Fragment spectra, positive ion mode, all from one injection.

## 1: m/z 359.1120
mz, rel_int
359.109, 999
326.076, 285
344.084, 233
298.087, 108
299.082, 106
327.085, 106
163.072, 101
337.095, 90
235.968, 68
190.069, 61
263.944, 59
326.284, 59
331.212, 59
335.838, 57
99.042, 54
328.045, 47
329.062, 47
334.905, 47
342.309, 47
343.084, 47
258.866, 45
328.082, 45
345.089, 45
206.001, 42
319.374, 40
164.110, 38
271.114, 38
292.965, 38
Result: C19H19O7+; most likely C19H18O7 as [M+H]+. No structure assigned. tR 241 s.

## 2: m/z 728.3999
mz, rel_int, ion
728.397, 999, C36H54N7O9+ (precursor)
502.231, 146, C24H32N5O7+
615.318, 119, C35H43N4O6+
242.111, 114, 
405.186, 95, 
474.232, 95, 
572.009, 95, 
376.209, 92, 
587.314, 87, 
700.395, 87, 
257.148, 84, 
98.057, 79, 
587.271, 79, 
700.434, 79, 
86.095, 70, C5H12N+
638.428, 70, 
243.117, 68, 
392.208, 68, 
658.609, 68, 
149.130, 65, 
561.679, 65, 
589.382, 65, 
606.028, 65, 
689.039, 65, 
713.330, 65, 
157.096, 62, 
280.130, 62, 
345.097, 62, 
Result: Best ion formula, uncertain: C36H54N7O9+. This scan alone may not settle the call. (p = 0.77). tR 234 s.
Chance of each structure for C36H53N7O9 [M+H]+: CC(C)CC1NC(=O)C(Cc2ccc(O)cc2)NC(=O)CNC(=O)C(CO)NC(=O)C2CCCN2C(=O)C2CCCN2C(=O)C(CC(C)C)NC1=O, p=17%; Citrusin III, CC(C)CC1NC(=O)C2CCCN2C(=O)C(CO)NC(=O)CNC(=O)C(Cc2ccc(O)cc2)NC(=O)C2CCCN2C(=O)C(CC(C)C)NC1=O, p=7%; none of these, p=76%

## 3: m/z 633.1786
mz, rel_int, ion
633.179, 999, C28H34NaO15+ (precursor)
476.114, 226, 
303.084, 129, 
630.174, 116, 
377.056, 93, C10H17O15+
359.046, 85, C10H15O14+
153.015, 66, C5H6NaO4+
331.087, 65, C10H19O12+
483.115, 60, C21H23O13+
631.157, 52, 
395.055, 51, C15H16NaO11+
304.108, 45, 
401.071, 45, C16H17O12+
477.107, 39, 
85.032, 36, 
250.047, 33, 
265.048, 33, 
210.018, 29, 
261.055, 29, 
630.670, 29, 
419.098, 27, 
503.107, 27, 
177.054, 26, C10H9O3+
253.002, 26, C3H9O13+
325.072, 25, 
442.018, 23, 
206.041, 22, 
129.048, 21, 
Result: Best ion formula, uncertain: C28H34NaO15+. (p = 0.80). tR 167 s.

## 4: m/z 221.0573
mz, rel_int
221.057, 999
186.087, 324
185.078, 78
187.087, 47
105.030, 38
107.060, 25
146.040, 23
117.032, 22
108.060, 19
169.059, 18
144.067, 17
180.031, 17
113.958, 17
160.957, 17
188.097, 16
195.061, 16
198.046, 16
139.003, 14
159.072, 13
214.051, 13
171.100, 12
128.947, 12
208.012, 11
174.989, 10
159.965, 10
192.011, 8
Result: Composition C10H10ClN4+; not identified further. This scan alone may not settle the call. tR 78 s.

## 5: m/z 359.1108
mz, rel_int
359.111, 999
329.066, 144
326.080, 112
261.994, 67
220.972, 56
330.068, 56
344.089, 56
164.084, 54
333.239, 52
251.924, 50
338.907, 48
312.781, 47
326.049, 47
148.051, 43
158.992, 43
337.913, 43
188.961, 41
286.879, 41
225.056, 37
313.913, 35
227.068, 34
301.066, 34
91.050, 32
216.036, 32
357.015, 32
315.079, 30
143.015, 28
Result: Best ion formula, uncertain: C19H19O7+. tR 247 s.

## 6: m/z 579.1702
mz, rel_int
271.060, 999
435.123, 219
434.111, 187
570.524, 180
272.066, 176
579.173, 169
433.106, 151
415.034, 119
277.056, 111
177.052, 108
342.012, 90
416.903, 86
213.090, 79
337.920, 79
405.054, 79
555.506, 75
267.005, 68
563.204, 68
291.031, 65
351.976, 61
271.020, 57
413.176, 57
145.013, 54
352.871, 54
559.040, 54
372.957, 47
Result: C27H31O14+; most likely C27H30O14 as [M+H]+. No structure assigned. tR 160 s.

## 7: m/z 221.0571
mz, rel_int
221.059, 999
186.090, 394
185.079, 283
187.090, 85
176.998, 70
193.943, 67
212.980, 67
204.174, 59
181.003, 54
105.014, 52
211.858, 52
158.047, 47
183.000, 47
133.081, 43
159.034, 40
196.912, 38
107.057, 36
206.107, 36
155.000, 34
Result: Composition C10H10ClN4+; not identified further. This scan alone may not settle the call. tR 79 s.

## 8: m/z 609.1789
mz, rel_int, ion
301.069, 999, C16H13O6+
303.087, 271, C16H15O6+
160.070, 208, 
302.070, 193, 
85.026, 163, 
464.121, 156, 
286.039, 152, 
463.101, 145, C25H19O9+
186.979, 115, 
369.953, 111, 
178.057, 108, 
289.042, 104, 
527.123, 100, 
375.275, 97, 
201.054, 93, C12H9O3+
507.931, 89, 
607.041, 89, 
224.149, 78, 
483.126, 74, C25H23O10+
464.175, 71, 
497.944, 71, 
430.029, 67, 
304.087, 63, 
258.029, 59, 
431.010, 59, C15H11O15+
Result: Tentatively Diosmin, COc1ccc(-c2cc(=O)c3c(O)cc(OC4OC(COC5OC(C)C(O)C(O)C5O)C(O)C(O)C4O)cc3o2)cc1O or a related isomer (C28H32O15, [M+H]+). Class: Flavonoids. (p = 0.68). tR 171 s.
Chance of each structure for C28H32O15 [M+H]+: Diosmin, COc1ccc(-c2cc(=O)c3c(O)cc(OC4OC(COC5OC(C)C(O)C(O)C5O)C(O)C(O)C4O)cc3o2)cc1O, p=7%; COc1ccc(-c2oc3cc(OC4OC(CO)C(O)C(O)C4OC4OC(C)C(O)C(O)C4O)cc(O)c3c(=O)c2O)cc1, p=4%; none of these, p=89%

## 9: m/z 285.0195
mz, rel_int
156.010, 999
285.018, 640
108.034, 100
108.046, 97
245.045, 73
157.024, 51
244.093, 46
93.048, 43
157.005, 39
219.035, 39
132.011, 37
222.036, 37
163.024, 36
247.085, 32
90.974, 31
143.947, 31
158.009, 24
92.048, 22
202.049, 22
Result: [M+H]+ of C10H9ClN4O2S, probably Sulfachloropyridazine, Nc1ccc(S(=O)(=O)Nc2ccc(Cl)nn2)cc1. (p = 0.79). tR 135 s.
Chance of each structure for C10H9ClN4O2S [M+H]+: Sulfachloropyridazine, Nc1ccc(S(=O)(=O)Nc2ccc(Cl)nn2)cc1, p=79%; Sulfaclozine, Nc1ccc(S(=O)(=O)Nc2cncc(Cl)n2)cc1, p=11%; none of these, p=10%

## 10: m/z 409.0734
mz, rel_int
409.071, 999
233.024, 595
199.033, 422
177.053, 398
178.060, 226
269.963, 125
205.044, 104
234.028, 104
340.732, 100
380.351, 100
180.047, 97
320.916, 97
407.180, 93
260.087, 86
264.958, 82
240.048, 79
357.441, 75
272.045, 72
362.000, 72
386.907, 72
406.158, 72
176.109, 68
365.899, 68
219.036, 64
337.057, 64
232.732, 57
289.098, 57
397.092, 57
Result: Best ion formula, uncertain: C16H18NaO11+. tR 101 s.

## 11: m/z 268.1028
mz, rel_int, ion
136.059, 999, C4H10NO4+
268.100, 358, 
137.058, 124, 
244.024, 85, 
217.012, 71, 
134.942, 63, 
158.934, 63, 
161.995, 63, 
255.066, 63, 
191.018, 58, 
248.060, 56, 
233.933, 54, 
251.097, 54, 
157.040, 51, C9H5N2O+
226.951, 51, 
198.940, 49, 
234.983, 49, 
250.100, 44, 
227.014, 41, 
141.968, 39, 
200.993, 39, 
258.862, 32, 
216.004, 29, 
174.965, 27, 
204.929, 27, 
Result: Likely Adenosine, Nc1ncnc2c1ncn2C1OC(CO)C(O)C1O or a close isomer (C10H13N5O4, [M+H]+). This scan alone may not settle the call. (p = 0.70). tR 30 s.
Chance of each structure for C10H13N5O4 [M+H]+: Adenosine, Nc1ncnc2c1ncn2C1OC(CO)C(O)C1O, p=44%; none of these, p=56%

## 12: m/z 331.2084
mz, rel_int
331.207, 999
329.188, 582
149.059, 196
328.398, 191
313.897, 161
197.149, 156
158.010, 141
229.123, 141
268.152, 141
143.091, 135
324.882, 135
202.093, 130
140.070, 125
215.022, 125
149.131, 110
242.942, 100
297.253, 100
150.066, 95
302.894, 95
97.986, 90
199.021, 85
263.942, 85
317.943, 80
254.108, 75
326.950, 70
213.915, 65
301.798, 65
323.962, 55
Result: Composition C15H32NaO6+; not identified further. This ion alone may not settle the call. Much of the strong signal is not assigned to this ion. tR 184 s.

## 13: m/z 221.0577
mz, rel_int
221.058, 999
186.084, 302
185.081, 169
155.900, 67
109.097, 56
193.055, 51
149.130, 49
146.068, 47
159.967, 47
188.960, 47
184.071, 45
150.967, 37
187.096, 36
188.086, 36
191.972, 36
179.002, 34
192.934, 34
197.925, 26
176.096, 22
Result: Composition C10H10ClN4+; not identified further. This scan alone may not settle the call. tR 77 s.

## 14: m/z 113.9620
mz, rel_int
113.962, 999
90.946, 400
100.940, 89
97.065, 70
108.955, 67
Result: Reads as inorganic or metal-containing ion. (p = 0.80). tR 94 s.

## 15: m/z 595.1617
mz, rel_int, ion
287.052, 999, C15H11O6+
449.105, 586, C21H21O11+
220.957, 194, 
595.161, 131, C27H31O15+ (precursor)
288.050, 96, 
450.110, 94, 
451.106, 63, C17H23O14+
415.077, 53, C24H15O7+
544.218, 52, 
353.150, 49, C25H21O2+
287.101, 47, 
343.081, 47, C18H15O7+
574.225, 47, 
502.118, 45, 
498.037, 44, 
504.579, 44, 
197.036, 42, 
127.040, 39, 
243.055, 37, 
337.893, 36, 
398.899, 34, 
504.906, 34, 
473.809, 32, 
233.088, 31, 
358.220, 31, 
483.464, 31, 
517.628, 31, 
337.101, 29, 
Result: Best ion formula, uncertain: C27H31O15+. Class: Flavonoids. (p = 0.84). tR 142 s.

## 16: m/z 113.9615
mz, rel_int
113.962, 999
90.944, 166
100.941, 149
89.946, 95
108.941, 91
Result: Reads as inorganic or metal-containing ion. This scan alone may not settle the call. (p = 0.64). tR 191 s.

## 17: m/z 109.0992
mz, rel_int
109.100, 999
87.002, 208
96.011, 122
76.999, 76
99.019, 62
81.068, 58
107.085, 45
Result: Mass differences fit C2H4 to 81.068. tR 135 s.

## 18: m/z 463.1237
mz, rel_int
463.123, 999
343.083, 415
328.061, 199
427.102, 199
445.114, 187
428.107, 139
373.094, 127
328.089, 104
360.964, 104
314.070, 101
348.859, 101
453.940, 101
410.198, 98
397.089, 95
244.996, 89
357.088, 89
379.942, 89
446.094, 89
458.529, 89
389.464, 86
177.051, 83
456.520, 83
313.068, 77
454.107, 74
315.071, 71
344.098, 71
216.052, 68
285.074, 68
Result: Composition C22H23O11+; not identified further. tR 149 s.

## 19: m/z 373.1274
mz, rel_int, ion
373.127, 999, C20H21O7+ (precursor)
343.079, 212, C18H15O7+ loss of C2H6
358.101, 83, 
357.092, 48, 
315.082, 32, 
328.198, 31, 
344.086, 31, 
181.014, 31, C8H5O5+
290.136, 28, 
313.072, 27, C17H13O6+ loss of C3H8O
273.148, 25, C17H21O3+ loss of C3O4
299.042, 24, 
202.895, 23, 
212.022, 23, 
140.061, 22, 
215.053, 21, C9H11O6+
280.113, 21, 
319.362, 21, 
316.091, 20, 
356.905, 20, 
314.074, 19, 
355.201, 19, 
304.937, 19, 
264.780, 18, 
298.859, 18, 
311.974, 18, 
355.855, 18, 
133.979, 17, 
Result: C20H21O7+; most likely C20H20O7 as [M+H]+. No structure assigned. Class: Flavonoids. (p = 0.80). tR 268 s.

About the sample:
Source: Citrus sinensis
MS platform: maXis 4G
Material: leaf
Extract: ethanol
Strain: Valencia orange
Project: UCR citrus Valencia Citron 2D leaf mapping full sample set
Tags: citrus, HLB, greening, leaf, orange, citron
